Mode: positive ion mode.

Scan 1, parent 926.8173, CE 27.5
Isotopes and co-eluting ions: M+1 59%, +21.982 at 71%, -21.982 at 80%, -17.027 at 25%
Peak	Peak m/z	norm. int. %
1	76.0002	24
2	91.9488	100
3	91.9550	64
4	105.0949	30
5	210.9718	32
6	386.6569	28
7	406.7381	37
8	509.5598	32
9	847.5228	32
Best ion formula, uncertain: C59H108NO6+. Some main peaks are unassigned, so the spectrum may be mixed. RT = 1409 s

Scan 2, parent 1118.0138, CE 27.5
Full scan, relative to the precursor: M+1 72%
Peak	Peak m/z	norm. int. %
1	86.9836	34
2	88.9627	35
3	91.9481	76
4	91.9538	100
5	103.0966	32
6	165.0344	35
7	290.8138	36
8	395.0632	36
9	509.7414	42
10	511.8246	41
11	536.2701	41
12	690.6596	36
Best ion formula, uncertain: C72H134NaO6+. This ion alone may not settle the call. Some main peaks are unassigned, so the spectrum may be mixed. RT = 1400 s

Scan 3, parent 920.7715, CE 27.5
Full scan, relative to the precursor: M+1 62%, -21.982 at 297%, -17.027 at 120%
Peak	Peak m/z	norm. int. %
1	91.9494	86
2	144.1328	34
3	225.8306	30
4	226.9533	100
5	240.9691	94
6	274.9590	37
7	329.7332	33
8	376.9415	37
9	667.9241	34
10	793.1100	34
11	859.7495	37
Best ion formula, uncertain: C57H103NNaO6+. This ion alone may not settle the call. Some main peaks are unassigned, so the spectrum may be mixed. RT = 1409 s

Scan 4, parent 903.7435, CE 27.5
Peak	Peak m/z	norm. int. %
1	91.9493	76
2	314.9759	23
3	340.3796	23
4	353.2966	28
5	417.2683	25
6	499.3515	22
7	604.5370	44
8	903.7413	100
Best ion formula, uncertain: C57H100NaO6+. This ion alone may not settle the call. Some main peaks are unassigned, so the spectrum may be mixed. The spectrum may be mixed. RT = 1408 s

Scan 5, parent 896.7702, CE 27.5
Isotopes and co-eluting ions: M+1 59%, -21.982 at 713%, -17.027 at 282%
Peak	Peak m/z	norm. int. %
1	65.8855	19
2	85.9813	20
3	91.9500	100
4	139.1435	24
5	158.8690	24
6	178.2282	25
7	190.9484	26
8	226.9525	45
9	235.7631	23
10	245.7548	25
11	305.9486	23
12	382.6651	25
Composition C55H103NNaO6+; not identified further. This ion alone may not settle the call. Some main peaks are unassigned, so the spectrum may be mixed. RT = 1408 s

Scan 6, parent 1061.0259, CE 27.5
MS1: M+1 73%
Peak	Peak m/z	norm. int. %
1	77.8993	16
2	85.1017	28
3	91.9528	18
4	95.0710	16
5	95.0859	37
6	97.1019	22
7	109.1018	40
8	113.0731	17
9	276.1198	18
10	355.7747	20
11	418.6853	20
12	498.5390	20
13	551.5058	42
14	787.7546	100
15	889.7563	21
Small ions: 109.1018 C8H13+, 97.1019 C7H13+, 95.0859 C7H11+, 85.1017 C6H13+. RT = 1396 s

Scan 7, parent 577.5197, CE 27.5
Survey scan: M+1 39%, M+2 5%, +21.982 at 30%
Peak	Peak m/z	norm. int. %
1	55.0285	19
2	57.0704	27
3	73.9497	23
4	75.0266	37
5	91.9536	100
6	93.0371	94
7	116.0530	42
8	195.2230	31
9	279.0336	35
Small ions: 57.0704 C4H9+, 55.0285 C2H3N2+. RT = 1409 s

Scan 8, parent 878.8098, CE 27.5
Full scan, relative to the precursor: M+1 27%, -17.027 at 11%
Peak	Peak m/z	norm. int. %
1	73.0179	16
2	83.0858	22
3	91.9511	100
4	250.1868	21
Best ion formula, uncertain: C55H106NO6+. The selected precursor is its M+2 isotope peak. RT = 1409 s

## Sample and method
Sample origin: Mus musculus
MS platform: Thermo Q Exactive Orbitrap
Study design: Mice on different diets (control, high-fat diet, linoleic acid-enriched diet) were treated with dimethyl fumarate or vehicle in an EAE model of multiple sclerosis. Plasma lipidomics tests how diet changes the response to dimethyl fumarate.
Run details: medium: control diet; material: blood plasma; treatment: vehicle; sample source: Plasma; diet: ctrl
Title: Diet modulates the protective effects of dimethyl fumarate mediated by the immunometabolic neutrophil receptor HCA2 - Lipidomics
